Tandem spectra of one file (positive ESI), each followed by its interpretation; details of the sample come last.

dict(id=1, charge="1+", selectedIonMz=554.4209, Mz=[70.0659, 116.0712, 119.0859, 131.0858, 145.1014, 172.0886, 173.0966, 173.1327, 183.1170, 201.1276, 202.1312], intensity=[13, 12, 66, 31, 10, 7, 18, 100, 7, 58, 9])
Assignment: Small ions: 145.1014 C11H13+, 131.0858 C10H11+, 119.0859 C9H11+, 116.0712 C5H10NO2+, 70.0659 C4H8N+. No confident formula. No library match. Retention 3599 s.

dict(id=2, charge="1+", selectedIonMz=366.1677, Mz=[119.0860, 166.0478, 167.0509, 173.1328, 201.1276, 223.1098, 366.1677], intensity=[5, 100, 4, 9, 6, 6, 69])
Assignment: Small ions: 119.0860 C9H11+. No confident formula. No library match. Retention 3601 s.

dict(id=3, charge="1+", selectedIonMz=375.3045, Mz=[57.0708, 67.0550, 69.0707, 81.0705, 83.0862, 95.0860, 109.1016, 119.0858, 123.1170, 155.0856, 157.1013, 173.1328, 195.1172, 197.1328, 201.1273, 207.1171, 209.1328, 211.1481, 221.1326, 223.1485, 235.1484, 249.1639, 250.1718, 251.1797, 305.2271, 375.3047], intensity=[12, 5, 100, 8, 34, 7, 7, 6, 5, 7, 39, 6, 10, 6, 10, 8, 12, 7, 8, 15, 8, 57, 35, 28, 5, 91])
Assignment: Small ions: 157.1013 C12H13+, 155.0856 C12H11+, 119.0858 C9H11+, 109.1016 C8H13+, 95.0860 C7H11+, 83.0862 C6H11+, 81.0705 C6H9+, 69.0707 C5H9+, 57.0708 C4H9+. No confident formula. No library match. Retention 3602 s.

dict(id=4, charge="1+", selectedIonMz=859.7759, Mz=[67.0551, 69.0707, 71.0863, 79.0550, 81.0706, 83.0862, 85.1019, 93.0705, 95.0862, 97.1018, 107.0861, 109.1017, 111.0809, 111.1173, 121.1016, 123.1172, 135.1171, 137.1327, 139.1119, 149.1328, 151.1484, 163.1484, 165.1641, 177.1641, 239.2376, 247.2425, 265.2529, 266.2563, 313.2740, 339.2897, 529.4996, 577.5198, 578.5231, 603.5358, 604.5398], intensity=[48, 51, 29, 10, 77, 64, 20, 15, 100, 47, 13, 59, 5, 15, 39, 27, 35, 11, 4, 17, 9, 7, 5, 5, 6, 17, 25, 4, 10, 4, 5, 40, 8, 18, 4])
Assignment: Small ions: 165.1641 C12H21+, 163.1484 C12H19+, 151.1484 C11H19+, 137.1327 C10H17+, 123.1172 C9H15+, 121.1016 C9H13+, 111.1173 C8H15+, 109.1017 C8H13+, 107.0861 C8H11+, 97.1018 C7H13+, 95.0862 C7H11+, 93.0705 C7H9+, 85.1019 C6H13+, 83.0862 C6H11+, 81.0706 C6H9+, 79.0550 C6H7+, 71.0863 C5H11+, 69.0707 C5H9+, 67.0551 C5H7+. No confident formula. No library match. Retention 3604 s.

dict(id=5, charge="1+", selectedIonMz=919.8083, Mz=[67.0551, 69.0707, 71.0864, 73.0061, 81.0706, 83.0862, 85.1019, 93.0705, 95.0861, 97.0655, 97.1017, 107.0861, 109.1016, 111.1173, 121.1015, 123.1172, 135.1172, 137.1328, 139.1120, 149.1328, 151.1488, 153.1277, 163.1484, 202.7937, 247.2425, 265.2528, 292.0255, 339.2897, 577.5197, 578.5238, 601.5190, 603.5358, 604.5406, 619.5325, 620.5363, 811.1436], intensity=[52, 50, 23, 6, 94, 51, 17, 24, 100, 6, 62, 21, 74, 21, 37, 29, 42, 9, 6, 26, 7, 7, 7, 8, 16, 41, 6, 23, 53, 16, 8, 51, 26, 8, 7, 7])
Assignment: Small ions: 163.1484 C12H19+, 151.1488 C11H19+, 137.1328 C10H17+, 123.1172 C9H15+, 121.1015 C9H13+, 111.1173 C8H15+, 109.1016 C8H13+, 107.0861 C8H11+, 97.1017 C7H13+, 97.0655 C6H9O+, 95.0861 C7H11+, 93.0705 C7H9+, 85.1019 C6H13+, 83.0862 C6H11+, 81.0706 C6H9+, 71.0864 C5H11+, 69.0707 C5H9+, 67.0551 C5H7+. No confident formula. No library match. Retention 3605 s.

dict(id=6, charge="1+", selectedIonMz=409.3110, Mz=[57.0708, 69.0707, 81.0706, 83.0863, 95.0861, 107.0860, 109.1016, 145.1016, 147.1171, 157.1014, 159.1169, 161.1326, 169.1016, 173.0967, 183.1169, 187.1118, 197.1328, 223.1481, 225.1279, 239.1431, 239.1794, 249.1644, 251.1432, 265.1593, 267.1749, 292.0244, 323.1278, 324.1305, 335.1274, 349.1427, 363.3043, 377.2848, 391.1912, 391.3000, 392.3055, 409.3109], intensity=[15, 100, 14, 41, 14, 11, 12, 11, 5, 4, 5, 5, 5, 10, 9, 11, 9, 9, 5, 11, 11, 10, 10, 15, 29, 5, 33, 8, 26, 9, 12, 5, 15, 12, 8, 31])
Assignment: Small ions: 169.1016 C13H13+, 147.1171 C11H15+, 145.1016 C11H13+, 109.1016 C8H13+, 107.0860 C8H11+, 95.0861 C7H11+, 83.0863 C6H11+, 81.0706 C6H9+, 69.0707 C5H9+, 57.0708 C4H9+. No confident formula. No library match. Retention 3608 s.

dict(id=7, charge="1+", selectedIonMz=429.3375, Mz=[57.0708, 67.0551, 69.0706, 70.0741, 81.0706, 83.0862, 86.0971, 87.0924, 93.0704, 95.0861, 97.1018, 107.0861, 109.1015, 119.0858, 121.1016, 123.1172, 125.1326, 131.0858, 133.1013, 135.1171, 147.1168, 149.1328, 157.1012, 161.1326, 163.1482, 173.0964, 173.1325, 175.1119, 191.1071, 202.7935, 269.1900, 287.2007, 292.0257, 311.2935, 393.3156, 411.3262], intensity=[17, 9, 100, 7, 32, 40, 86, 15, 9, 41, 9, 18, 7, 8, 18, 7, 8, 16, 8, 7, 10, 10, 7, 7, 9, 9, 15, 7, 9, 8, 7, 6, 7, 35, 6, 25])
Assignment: Small ions: 163.1482 C12H19+, 161.1326 C12H17+, 157.1012 C12H13+, 147.1168 C11H15+, 133.1013 C10H13+, 131.0858 C10H11+, 125.1326 C9H17+, 123.1172 C9H15+, 121.1016 C9H13+, 119.0858 C9H11+, 109.1015 C8H13+, 107.0861 C8H11+, 97.1018 C7H13+, 95.0861 C7H11+, 93.0704 C7H9+, 87.0924 C4H11N2+, 86.0971 C5H12N+, 83.0862 C6H11+, 81.0706 C6H9+, 69.0706 C5H9+, 67.0551 C5H7+, 57.0708 C4H9+. Commonly read as 86.0971 (leucine or isoleucine immonium), though other structures fit. No confident formula. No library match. Retention 3609 s.

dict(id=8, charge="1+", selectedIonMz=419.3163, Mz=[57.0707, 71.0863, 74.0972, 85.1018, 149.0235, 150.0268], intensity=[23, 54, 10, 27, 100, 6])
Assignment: Small ions: 85.1018 C6H13+, 74.0972 C4H12N+, 71.0863 C5H11+, 57.0707 C4H9+. No confident formula. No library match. Retention 3609 s.

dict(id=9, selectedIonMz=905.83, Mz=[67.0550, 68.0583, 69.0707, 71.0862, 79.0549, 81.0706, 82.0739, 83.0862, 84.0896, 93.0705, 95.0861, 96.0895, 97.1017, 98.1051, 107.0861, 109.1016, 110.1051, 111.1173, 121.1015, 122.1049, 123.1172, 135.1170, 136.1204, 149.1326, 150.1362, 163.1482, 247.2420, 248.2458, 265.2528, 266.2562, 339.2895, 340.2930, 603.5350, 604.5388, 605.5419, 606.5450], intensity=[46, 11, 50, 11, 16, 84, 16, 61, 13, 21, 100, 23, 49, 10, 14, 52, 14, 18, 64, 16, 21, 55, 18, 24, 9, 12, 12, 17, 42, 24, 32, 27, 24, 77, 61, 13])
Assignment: Small ions: 163.1482 C12H19+, 123.1172 C9H15+, 121.1015 C9H13+, 111.1173 C8H15+, 109.1016 C8H13+, 107.0861 C8H11+, 97.1017 C7H13+, 95.0861 C7H11+, 93.0705 C7H9+, 83.0862 C6H11+, 81.0706 C6H9+, 79.0549 C6H7+, 71.0862 C5H11+, 69.0707 C5H9+, 67.0550 C5H7+. No confident formula. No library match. Retention 3611 s.

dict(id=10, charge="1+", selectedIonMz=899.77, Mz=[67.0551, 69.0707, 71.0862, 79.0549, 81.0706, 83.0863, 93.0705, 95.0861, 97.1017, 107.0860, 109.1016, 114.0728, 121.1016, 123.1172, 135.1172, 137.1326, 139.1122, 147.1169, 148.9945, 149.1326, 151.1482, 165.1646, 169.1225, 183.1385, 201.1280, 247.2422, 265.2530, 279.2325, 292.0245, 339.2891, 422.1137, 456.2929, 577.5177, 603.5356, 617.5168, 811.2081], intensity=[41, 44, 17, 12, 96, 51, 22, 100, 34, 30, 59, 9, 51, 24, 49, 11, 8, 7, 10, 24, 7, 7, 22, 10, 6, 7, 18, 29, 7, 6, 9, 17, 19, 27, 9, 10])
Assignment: Small ions: 165.1646 C12H21+, 151.1482 C11H19+, 147.1169 C11H15+, 139.1122 C9H15O+, 137.1326 C10H17+, 123.1172 C9H15+, 121.1016 C9H13+, 109.1016 C8H13+, 107.0860 C8H11+, 97.1017 C7H13+, 95.0861 C7H11+, 93.0705 C7H9+, 83.0863 C6H11+, 81.0706 C6H9+, 79.0549 C6H7+, 71.0862 C5H11+, 69.0707 C5H9+, 67.0551 C5H7+. No confident formula. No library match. Retention 3613 s.

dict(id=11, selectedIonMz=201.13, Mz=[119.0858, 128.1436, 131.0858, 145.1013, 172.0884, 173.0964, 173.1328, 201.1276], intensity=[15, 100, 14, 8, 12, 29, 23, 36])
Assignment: Small ions: 128.1436 C8H18N+. No confident formula. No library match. Retention 3615 s.

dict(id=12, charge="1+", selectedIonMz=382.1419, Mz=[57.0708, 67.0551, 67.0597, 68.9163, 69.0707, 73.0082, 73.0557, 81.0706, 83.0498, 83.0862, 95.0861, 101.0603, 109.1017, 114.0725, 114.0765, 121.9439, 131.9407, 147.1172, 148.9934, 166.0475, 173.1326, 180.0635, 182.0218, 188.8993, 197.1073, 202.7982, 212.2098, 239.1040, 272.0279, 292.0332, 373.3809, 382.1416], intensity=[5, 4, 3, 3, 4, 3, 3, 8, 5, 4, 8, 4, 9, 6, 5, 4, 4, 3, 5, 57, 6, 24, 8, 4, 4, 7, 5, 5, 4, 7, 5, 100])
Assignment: Small ions: 147.1172 C11H15+, 109.1017 C8H13+, 101.0603 C5H9O2+, 95.0861 C7H11+, 83.0862 C6H11+, 83.0498 C5H7O+, 81.0706 C6H9+, 69.0707 C5H9+, 67.0551 C5H7+, 57.0708 C4H9+. No confident formula. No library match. Retention 3616 s.

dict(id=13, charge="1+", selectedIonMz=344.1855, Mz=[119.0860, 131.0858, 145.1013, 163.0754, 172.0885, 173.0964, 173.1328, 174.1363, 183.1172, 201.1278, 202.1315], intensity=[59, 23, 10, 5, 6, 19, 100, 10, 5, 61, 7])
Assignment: Small ions: 145.1013 C11H13+, 131.0858 C10H11+, 119.0860 C9H11+. No confident formula. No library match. Retention 3616 s.

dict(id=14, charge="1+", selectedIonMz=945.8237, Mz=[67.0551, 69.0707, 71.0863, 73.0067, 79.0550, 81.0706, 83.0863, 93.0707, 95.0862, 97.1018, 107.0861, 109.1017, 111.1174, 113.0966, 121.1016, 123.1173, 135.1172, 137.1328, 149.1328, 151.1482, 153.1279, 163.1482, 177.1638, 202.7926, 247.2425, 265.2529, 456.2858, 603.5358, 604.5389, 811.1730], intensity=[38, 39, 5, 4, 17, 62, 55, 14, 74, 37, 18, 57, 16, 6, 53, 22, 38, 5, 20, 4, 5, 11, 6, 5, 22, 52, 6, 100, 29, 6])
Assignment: Small ions: 163.1482 C12H19+, 153.1279 C10H17O+, 137.1328 C10H17+, 123.1173 C9H15+, 121.1016 C9H13+, 113.0966 C7H13O+, 111.1174 C8H15+, 109.1017 C8H13+, 107.0861 C8H11+, 97.1018 C7H13+, 95.0862 C7H11+, 93.0707 C7H9+, 83.0863 C6H11+, 81.0706 C6H9+, 79.0550 C6H7+, 69.0707 C5H9+, 67.0551 C5H7+. No confident formula. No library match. Retention 3621 s.

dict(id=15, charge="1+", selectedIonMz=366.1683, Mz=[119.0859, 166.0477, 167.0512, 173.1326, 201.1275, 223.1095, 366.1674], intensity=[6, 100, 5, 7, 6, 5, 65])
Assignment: Small ions: 119.0859 C9H11+. No confident formula. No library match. Retention 3621 s.

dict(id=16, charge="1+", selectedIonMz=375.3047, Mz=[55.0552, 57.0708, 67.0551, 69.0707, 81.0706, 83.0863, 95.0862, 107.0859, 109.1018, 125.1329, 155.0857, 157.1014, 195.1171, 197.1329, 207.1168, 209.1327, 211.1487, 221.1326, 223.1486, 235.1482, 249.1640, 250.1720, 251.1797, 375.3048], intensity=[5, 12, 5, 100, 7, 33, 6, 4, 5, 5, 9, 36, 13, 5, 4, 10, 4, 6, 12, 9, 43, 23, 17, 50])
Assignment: Small ions: 157.1014 C12H13+, 155.0857 C12H11+, 125.1329 C9H17+, 109.1018 C8H13+, 95.0862 C7H11+, 83.0863 C6H11+, 81.0706 C6H9+, 69.0707 C5H9+, 57.0708 C4H9+. No confident formula. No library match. Retention 3622 s.

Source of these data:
Source: Aspergillus aculeatus
Mass spectrometer: Q Exactive
Title: FAC-MS A terreus
Repository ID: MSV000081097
